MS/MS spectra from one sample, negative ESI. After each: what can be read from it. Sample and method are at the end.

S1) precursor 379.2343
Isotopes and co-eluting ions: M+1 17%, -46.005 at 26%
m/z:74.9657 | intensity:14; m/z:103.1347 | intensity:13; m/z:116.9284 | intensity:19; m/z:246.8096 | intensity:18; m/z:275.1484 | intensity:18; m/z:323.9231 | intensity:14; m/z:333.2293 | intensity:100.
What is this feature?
The ion is C18H35O8-. This scan alone may not settle the call. Elutes at 7.6 min. Collision energy 30.

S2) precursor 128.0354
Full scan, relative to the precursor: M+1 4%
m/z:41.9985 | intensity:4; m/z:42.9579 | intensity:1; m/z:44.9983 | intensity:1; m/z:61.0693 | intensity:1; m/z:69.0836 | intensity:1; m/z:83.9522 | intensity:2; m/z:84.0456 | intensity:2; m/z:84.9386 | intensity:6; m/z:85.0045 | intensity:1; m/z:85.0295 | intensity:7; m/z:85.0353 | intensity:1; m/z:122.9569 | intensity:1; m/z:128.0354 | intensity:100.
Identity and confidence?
The ion is C5H6NO3-. Elutes at 7.5 min. Collision energy 30.

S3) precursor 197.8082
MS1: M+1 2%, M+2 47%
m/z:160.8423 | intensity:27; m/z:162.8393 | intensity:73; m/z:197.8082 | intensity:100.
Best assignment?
Reads as inorganic or metal-containing ion. This scan alone may not settle the call. Confidence 0.78. Elutes at 7.6 min. Collision energy 30.

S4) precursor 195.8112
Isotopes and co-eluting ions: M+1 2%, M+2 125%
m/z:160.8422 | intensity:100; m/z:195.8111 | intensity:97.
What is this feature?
Reads as inorganic or metal-containing ion. Confidence 0.80. Elutes at 7.6 min. Collision energy 30.

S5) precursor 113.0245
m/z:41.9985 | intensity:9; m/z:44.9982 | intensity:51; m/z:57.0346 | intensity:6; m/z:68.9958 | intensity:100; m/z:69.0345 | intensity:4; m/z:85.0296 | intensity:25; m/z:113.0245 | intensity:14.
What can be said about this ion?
The ion is C5H5O3-. The spectrum may be mixed. Elutes at 7.6 min. Collision energy 30.

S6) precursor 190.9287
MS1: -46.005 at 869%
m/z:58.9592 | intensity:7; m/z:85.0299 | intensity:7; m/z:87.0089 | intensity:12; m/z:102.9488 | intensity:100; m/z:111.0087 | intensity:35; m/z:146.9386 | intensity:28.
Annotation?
Reads as inorganic or metal-containing ion. Confidence 0.80. Elutes at 7.6 min. Collision energy 30.

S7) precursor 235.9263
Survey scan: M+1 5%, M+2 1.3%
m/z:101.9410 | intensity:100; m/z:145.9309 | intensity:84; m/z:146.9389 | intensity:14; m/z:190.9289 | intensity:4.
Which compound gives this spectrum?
Reads as inorganic or metal-containing ion. Confidence 0.80. Elutes at 7.6 min. Collision energy 30.

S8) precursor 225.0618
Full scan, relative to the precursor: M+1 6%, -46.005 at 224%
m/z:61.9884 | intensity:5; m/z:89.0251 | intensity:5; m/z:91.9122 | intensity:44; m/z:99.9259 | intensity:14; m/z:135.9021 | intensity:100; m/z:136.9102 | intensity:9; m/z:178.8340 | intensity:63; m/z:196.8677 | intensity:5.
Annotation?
Reads as inorganic or metal-containing ion. Confidence 0.80. Elutes at 7.5 min. Collision energy 30.

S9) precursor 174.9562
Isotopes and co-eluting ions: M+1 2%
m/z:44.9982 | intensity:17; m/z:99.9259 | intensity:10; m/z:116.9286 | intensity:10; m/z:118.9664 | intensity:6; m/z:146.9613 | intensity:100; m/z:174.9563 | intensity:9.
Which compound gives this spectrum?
Reads as inorganic or metal-containing ion. Confidence 0.80. Elutes at 7.6 min. Collision energy 30.

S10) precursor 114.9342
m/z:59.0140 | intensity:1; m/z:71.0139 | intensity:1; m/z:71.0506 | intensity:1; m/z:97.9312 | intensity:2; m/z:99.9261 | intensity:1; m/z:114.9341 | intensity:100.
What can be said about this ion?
Reads as inorganic or metal-containing ion. This scan alone may not settle the call. Confidence 0.78. Elutes at 7.6 min. Collision energy 30.

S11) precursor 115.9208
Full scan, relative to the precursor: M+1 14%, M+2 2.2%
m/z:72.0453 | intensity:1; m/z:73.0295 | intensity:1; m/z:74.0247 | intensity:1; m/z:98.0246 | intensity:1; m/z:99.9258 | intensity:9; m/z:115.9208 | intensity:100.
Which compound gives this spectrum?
Reads as inorganic or metal-containing ion. This scan alone may not settle the call. Confidence 0.77. Elutes at 7.5 min. Collision energy 30.

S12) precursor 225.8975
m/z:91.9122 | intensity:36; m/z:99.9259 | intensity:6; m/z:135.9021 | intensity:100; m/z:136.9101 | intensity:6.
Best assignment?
Reads as inorganic or metal-containing ion. Confidence 0.80. Elutes at 7.6 min. Collision energy 30.

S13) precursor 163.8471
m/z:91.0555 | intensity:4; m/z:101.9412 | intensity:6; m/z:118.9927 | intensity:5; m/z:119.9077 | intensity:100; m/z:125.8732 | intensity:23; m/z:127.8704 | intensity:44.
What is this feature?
Reads as inorganic or metal-containing ion. Confidence 0.80. The spectrum may be mixed. Elutes at 7.6 min. Collision energy 30.

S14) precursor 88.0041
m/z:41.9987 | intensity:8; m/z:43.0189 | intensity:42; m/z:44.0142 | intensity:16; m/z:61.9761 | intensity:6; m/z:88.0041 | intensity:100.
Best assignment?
The ion is C2H2NO3-. Elutes at 7.6 min. Collision energy 30.

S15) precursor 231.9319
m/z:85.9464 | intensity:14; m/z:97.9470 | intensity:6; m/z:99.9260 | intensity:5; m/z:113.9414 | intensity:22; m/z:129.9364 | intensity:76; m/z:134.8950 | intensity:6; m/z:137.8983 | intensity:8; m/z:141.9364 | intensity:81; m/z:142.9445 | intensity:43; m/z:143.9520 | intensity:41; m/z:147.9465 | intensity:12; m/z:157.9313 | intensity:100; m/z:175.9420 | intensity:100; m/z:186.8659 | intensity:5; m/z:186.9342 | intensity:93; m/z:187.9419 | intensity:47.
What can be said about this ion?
Reads as inorganic or metal-containing ion. Confidence 0.80. Elutes at 7.6 min. Collision energy 30.

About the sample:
Source: Lacticaseibacillus casei
Acquired on: Thermo Orbitrap Exploris 120
Dose: 1.5 mM
Time: 2 hours
Medium: MRS
Treatment: hydrogen peroxide oxidative stress
Method: negative ion mode, reversed phase
Genotype: evolved strain
Material: bacterial cells
Data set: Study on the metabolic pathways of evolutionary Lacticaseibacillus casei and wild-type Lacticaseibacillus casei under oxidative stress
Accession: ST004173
